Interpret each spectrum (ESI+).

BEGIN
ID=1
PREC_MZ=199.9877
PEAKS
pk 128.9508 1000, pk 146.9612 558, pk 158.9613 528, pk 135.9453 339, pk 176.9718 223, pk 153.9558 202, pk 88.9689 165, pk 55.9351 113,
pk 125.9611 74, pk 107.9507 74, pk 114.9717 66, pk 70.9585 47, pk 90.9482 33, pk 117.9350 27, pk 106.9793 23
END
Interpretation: Reads as inorganic or metal-containing ion. Retention time: 4 s.

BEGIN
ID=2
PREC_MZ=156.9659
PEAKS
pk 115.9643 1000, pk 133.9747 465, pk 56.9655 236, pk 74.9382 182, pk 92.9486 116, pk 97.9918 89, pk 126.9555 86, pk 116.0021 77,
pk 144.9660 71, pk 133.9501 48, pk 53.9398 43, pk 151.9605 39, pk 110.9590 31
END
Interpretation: Reads as inorganic or metal-containing ion. Retention time: 10 s.

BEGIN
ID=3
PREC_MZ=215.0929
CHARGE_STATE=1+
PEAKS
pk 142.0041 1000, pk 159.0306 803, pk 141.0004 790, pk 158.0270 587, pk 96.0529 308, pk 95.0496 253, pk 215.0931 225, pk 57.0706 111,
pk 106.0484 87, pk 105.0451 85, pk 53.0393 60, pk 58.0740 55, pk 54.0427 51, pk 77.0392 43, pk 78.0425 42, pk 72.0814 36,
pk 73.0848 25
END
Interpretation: Mass differences fit C4H8 to 159.0306. Small ions: 105.0451 C6H5N2+, 95.0496 C6H7O+. No formula scored well. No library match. Retention time: 10 s.

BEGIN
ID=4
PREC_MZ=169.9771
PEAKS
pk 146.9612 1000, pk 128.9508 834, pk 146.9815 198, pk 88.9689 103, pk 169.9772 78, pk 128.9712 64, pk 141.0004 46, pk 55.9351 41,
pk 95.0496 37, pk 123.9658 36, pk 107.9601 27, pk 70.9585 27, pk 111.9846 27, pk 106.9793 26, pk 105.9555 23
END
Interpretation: Reads as inorganic or metal-containing ion. Retention time: 19 s.

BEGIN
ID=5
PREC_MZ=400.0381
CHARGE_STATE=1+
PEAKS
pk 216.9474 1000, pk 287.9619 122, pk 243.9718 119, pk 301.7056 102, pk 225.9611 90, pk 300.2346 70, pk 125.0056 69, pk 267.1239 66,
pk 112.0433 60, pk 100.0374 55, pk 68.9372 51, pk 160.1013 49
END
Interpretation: Reads as inorganic or metal-containing ion. Retention time: 18 s.

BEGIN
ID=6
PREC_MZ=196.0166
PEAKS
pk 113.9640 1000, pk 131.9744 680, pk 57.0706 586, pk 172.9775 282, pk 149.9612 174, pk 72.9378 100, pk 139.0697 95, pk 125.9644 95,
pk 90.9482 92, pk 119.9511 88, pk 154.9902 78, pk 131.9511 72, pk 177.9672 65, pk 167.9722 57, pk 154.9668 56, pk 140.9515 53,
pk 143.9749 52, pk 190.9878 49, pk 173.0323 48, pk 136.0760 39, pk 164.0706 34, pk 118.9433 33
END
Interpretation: Reads as inorganic or metal-containing ion. Retention time: 9 s.

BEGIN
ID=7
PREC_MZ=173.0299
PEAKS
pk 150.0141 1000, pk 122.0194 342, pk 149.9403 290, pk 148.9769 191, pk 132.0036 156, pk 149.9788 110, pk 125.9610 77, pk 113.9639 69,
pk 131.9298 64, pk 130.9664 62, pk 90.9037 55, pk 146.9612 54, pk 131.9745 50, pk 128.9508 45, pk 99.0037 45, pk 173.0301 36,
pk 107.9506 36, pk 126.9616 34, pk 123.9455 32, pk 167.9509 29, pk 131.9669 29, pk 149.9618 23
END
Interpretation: Reads as inorganic or metal-containing ion. Retention time: 16 s.

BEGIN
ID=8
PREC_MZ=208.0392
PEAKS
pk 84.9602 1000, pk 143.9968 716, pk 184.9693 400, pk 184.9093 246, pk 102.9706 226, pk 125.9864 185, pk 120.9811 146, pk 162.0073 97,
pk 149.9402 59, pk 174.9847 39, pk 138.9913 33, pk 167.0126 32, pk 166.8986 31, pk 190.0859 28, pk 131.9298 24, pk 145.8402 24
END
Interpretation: Reads as inorganic or metal-containing ion. Retention time: 8 s.

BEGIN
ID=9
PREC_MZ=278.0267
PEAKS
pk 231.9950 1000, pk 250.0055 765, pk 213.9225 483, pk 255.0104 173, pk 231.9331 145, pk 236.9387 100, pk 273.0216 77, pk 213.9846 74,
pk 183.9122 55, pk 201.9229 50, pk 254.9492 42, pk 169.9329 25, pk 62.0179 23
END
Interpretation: Reads as metal adduct ion. Retention time: 8 s.

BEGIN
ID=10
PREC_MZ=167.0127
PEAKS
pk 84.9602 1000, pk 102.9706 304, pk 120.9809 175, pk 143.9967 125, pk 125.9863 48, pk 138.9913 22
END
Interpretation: Reads as inorganic or metal-containing ion. Retention time: 4 s.

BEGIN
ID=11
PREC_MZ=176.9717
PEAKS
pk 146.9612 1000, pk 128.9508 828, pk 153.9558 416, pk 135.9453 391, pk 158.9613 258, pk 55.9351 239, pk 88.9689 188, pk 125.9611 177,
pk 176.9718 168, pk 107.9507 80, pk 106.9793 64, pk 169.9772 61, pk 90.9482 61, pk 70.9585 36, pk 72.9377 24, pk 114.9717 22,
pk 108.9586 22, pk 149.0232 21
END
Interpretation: Reads as inorganic or metal-containing ion. Retention time: 19 s.

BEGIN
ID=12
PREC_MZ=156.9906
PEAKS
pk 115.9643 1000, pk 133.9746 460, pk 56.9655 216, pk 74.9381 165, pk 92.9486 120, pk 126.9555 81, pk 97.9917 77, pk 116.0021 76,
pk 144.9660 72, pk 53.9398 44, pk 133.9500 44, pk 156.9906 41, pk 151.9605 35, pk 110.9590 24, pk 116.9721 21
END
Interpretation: Reads as inorganic or metal-containing ion. Retention time: 6 s.

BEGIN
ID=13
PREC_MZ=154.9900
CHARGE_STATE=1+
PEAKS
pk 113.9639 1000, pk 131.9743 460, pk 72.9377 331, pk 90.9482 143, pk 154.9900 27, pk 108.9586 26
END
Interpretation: Reads as inorganic or metal-containing ion. Retention time: 17 s.

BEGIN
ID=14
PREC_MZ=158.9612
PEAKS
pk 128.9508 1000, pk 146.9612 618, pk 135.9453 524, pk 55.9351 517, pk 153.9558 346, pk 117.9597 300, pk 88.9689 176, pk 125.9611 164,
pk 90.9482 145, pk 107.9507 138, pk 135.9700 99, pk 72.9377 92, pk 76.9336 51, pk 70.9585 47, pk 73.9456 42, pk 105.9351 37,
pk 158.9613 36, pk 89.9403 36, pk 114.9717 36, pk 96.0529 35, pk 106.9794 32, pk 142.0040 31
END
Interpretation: Reads as inorganic or metal-containing ion. Retention time: 5 s.

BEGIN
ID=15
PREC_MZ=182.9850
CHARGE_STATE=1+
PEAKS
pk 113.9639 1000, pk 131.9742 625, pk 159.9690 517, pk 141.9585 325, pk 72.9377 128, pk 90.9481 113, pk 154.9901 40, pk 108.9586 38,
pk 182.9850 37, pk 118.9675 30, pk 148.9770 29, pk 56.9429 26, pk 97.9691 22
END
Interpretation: Reads as inorganic or metal-containing ion. Retention time: 12 s.

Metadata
Source given for the study: environmental samples
Run details: material: algae extract 15% in marine DOM; method: laboratory 8; extract: PPL solid-phase extraction
Project: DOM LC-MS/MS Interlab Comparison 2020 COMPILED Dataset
